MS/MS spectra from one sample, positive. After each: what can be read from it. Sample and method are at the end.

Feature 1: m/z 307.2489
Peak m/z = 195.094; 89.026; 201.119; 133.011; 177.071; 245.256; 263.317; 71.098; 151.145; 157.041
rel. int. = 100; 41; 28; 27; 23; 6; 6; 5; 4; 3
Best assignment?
The ion is C16H35O5+. This scan alone may not settle the call. Some main peaks are unassigned, so the spectrum may be mixed. Retention 299 s.

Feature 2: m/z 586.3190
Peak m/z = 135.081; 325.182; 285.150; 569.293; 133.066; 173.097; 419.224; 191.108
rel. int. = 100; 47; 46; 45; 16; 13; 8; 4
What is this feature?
Tentatively CC(C)(c1ccc(O)cc1)c1ccc(OCC(O)COc2ccc(C(C)(C)c3ccc(OCC4CO4)cc3)cc2)cc1 or a related isomer (C36H40O6, [M+NH4]+). Likely class: Benzene and substituted derivatives. (p = 0.50). Retention 326 s.
Possible structures for C36H40O6 [M+NH4]+ (probability): CC(C)(c1ccc(O)cc1)c1ccc(OCC(O)COc2ccc(C(C)(C)c3ccc(OCC4CO4)cc3)cc2)cc1, p=0.39 | CC1(C)c2ccc(cc2)OCC(O)COc2ccc(cc2)C(C)(C)c2ccc(cc2)OCC(O)COc2ccc1cc2, p=0.32 | something else, p=0.29
Peak assignments: 569.293 C36H41O6+ (NH3 lost) | 419.224 C27H31O4+ | 325.182 C21H25O3+ | 285.150 C18H21O3+ | 191.108 C12H15O2+ | 173.097 C12H13O+ | 135.081 C9H11O+ | 133.066 C9H9O+

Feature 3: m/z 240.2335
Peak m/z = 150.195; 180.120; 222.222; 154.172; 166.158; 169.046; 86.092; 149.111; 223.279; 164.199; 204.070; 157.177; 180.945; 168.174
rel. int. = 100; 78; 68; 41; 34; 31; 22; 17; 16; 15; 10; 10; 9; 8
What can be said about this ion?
Best ion formula, uncertain: C15H30NO+. This scan alone may not settle the call. Some main peaks are unassigned, so the spectrum may be mixed. Retention 341 s.

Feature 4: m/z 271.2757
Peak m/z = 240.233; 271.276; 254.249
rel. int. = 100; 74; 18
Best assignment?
Tentatively N-[3-(methylamino)propyl]dodecanamide, CCCCCCCCCCCC(=O)NCCCNC or a related isomer (C16H34N2O, [M+H]+). (p = 0.67). Retention 342 s.
Possible structures for C16H34N2O [M+H]+ (probability): N-[3-(methylamino)propyl]dodecanamide, CCCCCCCCCCCC(=O)NCCCNC, p=0.67 | something else, p=0.33
Peak assignments: 271.276 C16H35N2O+ (precursor) | 254.249 C16H32NO+ (NH3 lost) | 240.233 C15H30NO+ (CH5N lost)

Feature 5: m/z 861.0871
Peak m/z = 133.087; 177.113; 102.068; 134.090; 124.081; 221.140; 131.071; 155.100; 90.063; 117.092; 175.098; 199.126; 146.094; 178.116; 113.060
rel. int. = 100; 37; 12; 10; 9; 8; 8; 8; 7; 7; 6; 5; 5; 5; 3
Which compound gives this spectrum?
By mass alone: 133.087 C6H13O3+, 131.071 C6H11O3+, 117.092 C6H13O2+. Formula: undetermined. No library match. Retention 344 s.

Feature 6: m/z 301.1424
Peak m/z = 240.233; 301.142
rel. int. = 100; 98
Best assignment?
Best ion formula, uncertain: C16H22NaO4+. Retention 367 s.

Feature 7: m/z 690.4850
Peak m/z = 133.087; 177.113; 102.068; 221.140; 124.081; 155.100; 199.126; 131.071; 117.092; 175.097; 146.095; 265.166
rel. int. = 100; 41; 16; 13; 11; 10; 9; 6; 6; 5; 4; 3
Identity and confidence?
By mass alone: 133.087 C6H13O3+, 131.071 C6H11O3+, 117.092 C6H13O2+. Formula: undetermined. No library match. Retention 395 s.

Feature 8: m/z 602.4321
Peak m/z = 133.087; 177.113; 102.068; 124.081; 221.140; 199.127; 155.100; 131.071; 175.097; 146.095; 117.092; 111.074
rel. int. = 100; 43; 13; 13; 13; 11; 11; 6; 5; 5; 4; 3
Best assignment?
By mass alone: 133.087 C6H13O3+, 131.071 C6H11O3+. Formula: undetermined. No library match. Retention 408 s.

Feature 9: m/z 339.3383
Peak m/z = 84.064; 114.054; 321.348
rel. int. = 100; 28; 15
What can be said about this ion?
The ion is C21H43N2O+. This scan alone may not settle the call. Some main peaks are unassigned, so the spectrum may be mixed. Retention 410 s.

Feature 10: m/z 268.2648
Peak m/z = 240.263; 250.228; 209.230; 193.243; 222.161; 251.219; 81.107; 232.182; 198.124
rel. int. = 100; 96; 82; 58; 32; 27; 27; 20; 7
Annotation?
Best ion formula, uncertain: C17H34NO+. This scan alone may not settle the call. Some main peaks are unassigned, so the spectrum may be mixed. Retention 412 s.

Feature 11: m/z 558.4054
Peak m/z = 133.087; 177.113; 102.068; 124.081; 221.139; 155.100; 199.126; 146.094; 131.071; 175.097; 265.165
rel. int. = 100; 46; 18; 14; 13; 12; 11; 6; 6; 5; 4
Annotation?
By mass alone: 133.087 C6H13O3+, 131.071 C6H11O3+. Formula: undetermined. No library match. Retention 414 s.

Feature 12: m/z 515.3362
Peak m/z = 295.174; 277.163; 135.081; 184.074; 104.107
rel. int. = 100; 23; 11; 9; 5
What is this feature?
By mass alone: 135.081 C9H11O+, 104.107 C5H14NO+. Formula: undetermined. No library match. Retention 434 s.

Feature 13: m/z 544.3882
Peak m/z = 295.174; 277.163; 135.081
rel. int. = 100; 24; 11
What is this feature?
By mass alone: 135.081 C9H11O+. Candidate ion formulas, none certain: C30H58NO3S2+ (93% of fragment height). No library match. Retention 435 s.

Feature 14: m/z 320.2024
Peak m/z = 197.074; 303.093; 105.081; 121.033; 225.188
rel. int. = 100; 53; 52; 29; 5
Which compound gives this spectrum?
Best ion formula, uncertain: C22H26NO+. This scan alone may not settle the call. Some main peaks are unassigned, so the spectrum may be mixed. Retention 438 s.

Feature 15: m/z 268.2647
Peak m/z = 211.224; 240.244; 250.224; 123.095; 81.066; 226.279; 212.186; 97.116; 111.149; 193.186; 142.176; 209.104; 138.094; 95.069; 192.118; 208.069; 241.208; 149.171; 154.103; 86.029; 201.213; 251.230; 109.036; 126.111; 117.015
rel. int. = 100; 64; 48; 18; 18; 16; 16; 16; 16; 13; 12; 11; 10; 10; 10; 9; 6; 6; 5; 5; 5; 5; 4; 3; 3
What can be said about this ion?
Best ion formula, uncertain: C17H34NO+. This scan alone may not settle the call. Some main peaks are unassigned, so the spectrum may be mixed. Retention 446 s.

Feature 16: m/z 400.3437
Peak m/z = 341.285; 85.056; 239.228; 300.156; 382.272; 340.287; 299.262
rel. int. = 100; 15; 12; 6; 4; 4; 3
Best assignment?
The ion is C23H46NO4+. Some main peaks are unassigned, so the spectrum may be mixed. Retention 447 s.

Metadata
Organism or sample type: Homo sapiens
Mass spectrometer: LTQ Orbitrap Velos
Strain: HEK293T
Material: cells
Time: 48 h
Treatment: viral protein NSP7 plasmid
Data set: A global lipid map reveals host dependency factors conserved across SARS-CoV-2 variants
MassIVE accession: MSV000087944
